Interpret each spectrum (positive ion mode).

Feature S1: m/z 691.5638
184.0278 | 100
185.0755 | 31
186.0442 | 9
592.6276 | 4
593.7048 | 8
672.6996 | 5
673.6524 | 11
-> Likely inorganic or metal-containing ion. A better scan would help confirm this. (p = 0.70). RT 17.2 min.

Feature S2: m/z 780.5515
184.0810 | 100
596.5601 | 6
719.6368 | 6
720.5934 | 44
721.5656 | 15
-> Best ion formula, uncertain: C44H79NO8P+. A better scan would help confirm this. RT 17.3 min.

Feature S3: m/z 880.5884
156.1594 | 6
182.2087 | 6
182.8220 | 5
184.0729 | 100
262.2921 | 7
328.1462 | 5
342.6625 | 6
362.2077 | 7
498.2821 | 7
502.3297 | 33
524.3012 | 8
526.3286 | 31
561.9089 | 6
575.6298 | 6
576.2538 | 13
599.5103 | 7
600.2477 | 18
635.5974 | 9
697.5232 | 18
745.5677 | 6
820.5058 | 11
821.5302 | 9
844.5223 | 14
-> Best ion formula, uncertain: C45H87NO13P+. A better scan would help confirm this. (p = 0.69). RT 17.3 min.
Peak formulas, by exact mass: 184.0729 C5H15NO4P+; 362.2077 C17H33NO5P+; 498.2821 C22H45NO9P+; 502.3297 C26H49NO6P+; 635.5974 C41H79O4+; 697.5232 C40H73O9+; 820.5058 C42H77O13P+•

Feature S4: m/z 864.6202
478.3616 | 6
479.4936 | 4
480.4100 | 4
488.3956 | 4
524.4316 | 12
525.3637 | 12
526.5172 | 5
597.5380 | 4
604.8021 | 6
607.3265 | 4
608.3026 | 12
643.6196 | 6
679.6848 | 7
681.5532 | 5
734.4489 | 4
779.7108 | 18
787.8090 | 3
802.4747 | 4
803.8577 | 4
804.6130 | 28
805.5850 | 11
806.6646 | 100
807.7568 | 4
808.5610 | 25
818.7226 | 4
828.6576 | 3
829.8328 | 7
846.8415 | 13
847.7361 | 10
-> Best ion formula, uncertain: C46H90NO11S+. A better scan would help confirm this. Some main peaks are unassigned, so the spectrum may be mixed. RT 17.4 min.

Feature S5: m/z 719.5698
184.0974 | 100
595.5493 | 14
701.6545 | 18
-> Ion C39H80N2O7P+, likely [M+H]+ of C39H79N2O7P; structure open. A better scan would help confirm this. (p = 0.73). RT 17.5 min.
Peak formulas, by exact mass: 184.0974 C9H14NO3+

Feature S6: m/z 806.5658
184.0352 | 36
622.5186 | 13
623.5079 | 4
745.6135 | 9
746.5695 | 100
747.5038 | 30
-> Best ion formula, uncertain: C46H81NO8P+. A better scan would help confirm this. RT 17.6 min.

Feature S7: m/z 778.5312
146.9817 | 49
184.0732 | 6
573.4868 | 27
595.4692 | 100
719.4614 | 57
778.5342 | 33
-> Best ion formula, uncertain: C42H78NNaO8P+. Likely class: Glycerophospholipids. (p = 0.51). RT 17.7 min.
Peak formulas, by exact mass: 146.9817 C2H5NaO4P+; 573.4868 C37H65O4+; 719.4614 C39H69NaO8P+ (C3H9N lost); 778.5342 C42H78NNaO8P+ precursor

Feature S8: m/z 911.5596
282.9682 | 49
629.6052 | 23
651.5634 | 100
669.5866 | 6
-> Likely the lipid PI 38:3 (C47H85O13P, [M+Na]+). A better scan would help confirm this. (p = 0.90). RT 17.9 min.
Peak formulas, by exact mass: 629.6052 C39H81O5+

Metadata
Acquired on: LTQ Velos ETD
Sample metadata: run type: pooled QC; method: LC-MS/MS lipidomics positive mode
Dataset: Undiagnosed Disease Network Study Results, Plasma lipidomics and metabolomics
